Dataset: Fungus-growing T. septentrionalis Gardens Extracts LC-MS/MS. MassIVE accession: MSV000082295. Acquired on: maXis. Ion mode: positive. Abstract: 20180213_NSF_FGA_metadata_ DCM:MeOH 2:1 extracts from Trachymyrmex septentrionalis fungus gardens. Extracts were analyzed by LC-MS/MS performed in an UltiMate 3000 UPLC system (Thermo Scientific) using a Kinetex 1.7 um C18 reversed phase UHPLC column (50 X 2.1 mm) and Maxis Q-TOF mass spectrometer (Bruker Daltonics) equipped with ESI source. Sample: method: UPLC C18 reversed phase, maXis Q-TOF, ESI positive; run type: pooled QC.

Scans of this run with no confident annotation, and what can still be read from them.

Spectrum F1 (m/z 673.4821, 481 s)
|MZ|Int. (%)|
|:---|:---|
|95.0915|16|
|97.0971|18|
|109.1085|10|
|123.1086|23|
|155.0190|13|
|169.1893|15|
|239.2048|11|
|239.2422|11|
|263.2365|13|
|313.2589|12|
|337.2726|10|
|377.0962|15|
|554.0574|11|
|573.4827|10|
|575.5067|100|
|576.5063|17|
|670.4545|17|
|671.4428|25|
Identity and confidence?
C37H70O8P+; most likely C37H69O8P as [M+H]+. No structure assigned.

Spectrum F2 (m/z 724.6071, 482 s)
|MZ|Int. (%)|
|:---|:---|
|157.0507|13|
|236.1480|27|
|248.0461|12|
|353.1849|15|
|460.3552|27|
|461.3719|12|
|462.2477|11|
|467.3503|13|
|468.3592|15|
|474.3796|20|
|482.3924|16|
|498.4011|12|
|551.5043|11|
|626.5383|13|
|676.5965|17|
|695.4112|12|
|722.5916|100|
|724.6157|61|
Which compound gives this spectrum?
Best ion formula, uncertain: C43H82NO7+.

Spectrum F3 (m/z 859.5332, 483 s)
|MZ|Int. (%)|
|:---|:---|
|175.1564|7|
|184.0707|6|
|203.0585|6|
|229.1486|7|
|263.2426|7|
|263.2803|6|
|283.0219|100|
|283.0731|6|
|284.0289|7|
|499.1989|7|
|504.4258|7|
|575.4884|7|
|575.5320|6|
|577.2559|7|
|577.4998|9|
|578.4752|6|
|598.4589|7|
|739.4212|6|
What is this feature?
Best ion formula, uncertain: C43H81NaO13P+. Likely class: Glycerophospholipids.
Annotated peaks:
  575.4884: C33H67O7+

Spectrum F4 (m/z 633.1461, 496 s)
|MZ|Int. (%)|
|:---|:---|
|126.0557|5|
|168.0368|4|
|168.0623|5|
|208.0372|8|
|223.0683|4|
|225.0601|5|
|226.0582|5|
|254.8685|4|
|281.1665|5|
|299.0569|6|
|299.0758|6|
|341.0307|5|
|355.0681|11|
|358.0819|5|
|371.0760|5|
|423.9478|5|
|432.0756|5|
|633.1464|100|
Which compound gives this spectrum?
Low-mass fragments fit 126.0557 C6H8NO2+. Formula: undetermined. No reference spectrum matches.

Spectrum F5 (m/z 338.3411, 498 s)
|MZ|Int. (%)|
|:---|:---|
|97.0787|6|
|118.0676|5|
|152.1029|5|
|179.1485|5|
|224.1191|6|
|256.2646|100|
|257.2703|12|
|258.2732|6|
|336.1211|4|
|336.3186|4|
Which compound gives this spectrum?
[M+H]+ of C22H43NO; a weak lead is N-cyclohexylhexadecanamide, CCCCCCCCCCCCCCCC(=O)NC1CCCCC1 or something close to it. A better scan would help confirm this.
Possible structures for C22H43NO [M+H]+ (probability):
  0.67 N-cyclohexylhexadecanamide, CCCCCCCCCCCCCCCC(=O)NC1CCCCC1
  0.33 other
Annotated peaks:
  256.2646: C16H34NO+ loss of C6H10

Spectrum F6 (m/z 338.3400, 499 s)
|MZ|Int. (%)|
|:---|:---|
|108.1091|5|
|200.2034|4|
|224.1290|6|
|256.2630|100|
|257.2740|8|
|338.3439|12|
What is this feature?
C22H44NO+; most likely C22H43NO as [M+H]+. No structure assigned.
Possible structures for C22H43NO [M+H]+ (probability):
  0.15 N-cyclohexylhexadecanamide, CCCCCCCCCCCCCCCC(=O)NC1CCCCC1
  0.85 other
Annotated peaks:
  256.2630: C16H34NO+ loss of C6H10
  338.3439: precursor

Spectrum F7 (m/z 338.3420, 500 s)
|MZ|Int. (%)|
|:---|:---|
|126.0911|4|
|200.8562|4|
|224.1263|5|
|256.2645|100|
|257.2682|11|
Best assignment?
[M+H]+ of C22H43NO; a weak lead is N-cyclohexylhexadecanamide, CCCCCCCCCCCCCCCC(=O)NC1CCCCC1 or something close to it. A better scan would help confirm this.
Possible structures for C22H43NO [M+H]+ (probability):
  0.65 N-cyclohexylhexadecanamide, CCCCCCCCCCCCCCCC(=O)NC1CCCCC1
  0.35 other
Annotated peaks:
  126.0911: C7H12NO+
  256.2645: C16H34NO+ loss of C6H10

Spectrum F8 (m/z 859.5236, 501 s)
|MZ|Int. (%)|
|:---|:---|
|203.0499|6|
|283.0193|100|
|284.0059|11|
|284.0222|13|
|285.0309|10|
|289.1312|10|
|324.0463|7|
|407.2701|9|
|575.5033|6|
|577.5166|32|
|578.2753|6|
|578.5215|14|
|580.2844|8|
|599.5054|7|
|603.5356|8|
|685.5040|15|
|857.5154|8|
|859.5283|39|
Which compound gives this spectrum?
Tentatively the lipid PI 34:1 (C43H81O13P, [M+Na]+). A better scan would help confirm this.

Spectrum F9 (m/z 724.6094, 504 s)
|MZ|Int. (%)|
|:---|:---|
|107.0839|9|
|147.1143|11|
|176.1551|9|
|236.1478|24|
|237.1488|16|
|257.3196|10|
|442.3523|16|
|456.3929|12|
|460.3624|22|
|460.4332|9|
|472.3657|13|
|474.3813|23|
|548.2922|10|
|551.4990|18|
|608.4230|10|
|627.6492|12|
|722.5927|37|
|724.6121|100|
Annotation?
Best ion formula, uncertain: C43H82NO7+.

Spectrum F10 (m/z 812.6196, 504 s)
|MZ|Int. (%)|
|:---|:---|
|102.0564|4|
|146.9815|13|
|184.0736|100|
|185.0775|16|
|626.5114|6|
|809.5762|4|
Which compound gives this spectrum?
Likely the lipid PC 38:3 (C46H86NO8P, [M+H]+).
Annotated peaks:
  184.0736: C5H15NO4P+
  626.5114: C33H73NO7P+

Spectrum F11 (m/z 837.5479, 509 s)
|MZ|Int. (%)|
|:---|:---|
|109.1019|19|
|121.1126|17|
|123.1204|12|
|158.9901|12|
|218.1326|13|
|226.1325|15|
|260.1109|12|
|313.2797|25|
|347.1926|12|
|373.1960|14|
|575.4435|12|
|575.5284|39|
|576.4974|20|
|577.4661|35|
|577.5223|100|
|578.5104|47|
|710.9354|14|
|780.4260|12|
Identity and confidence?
C43H82O13P+; most likely C43H81O13P as [M+H]+. No structure assigned. Likely class: Glycerophospholipids.
Annotated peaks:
  109.1019: C8H13+
  575.4435: C32H64O6P+
  577.4661: C32H65O8+
  577.5223: C37H69O4+
  578.5104: C40H66O2+•

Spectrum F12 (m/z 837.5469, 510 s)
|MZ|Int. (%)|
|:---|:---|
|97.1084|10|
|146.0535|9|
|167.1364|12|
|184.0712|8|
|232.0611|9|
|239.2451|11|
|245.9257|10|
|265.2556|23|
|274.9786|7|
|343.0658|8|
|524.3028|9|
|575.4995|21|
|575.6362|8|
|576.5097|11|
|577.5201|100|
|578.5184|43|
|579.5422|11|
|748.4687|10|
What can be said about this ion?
C43H82O13P+; most likely C43H81O13P as [M+H]+. No structure assigned. Likely class: Glycerophospholipids.
Annotated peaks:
  274.9786: C5H8O11P+
  576.5097: C37H68O4+•
  577.5201: C37H69O4+

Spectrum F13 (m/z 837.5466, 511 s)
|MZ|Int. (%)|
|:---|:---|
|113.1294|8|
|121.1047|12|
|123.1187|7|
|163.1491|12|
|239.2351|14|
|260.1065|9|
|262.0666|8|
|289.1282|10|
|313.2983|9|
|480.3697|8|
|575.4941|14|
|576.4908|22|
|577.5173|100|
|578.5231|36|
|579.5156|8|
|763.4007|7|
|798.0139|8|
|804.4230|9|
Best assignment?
Likely the lipid PI 34:1 (C43H81O13P, [M+H]+).
Annotated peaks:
  163.1491: C12H19+
  289.1282: C13H21O7+
  577.5173: C37H69O4+

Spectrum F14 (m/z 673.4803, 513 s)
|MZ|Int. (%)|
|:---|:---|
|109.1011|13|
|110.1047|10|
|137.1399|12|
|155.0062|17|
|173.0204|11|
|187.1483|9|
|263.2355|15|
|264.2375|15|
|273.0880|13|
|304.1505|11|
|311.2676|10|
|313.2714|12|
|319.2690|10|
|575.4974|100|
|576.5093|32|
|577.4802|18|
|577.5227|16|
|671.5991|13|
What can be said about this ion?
Ion formula C37H70O8P+; adduct and structure open. Much of the strong signal is not assigned to this ion.

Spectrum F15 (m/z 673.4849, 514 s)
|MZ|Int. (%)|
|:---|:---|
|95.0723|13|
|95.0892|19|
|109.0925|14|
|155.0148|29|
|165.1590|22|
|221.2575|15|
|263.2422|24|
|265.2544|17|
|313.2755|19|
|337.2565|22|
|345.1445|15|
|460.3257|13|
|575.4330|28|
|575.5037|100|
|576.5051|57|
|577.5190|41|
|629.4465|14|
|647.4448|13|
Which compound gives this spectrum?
Best ion formula, uncertain: C37H70O8P+. A better scan would help confirm this.
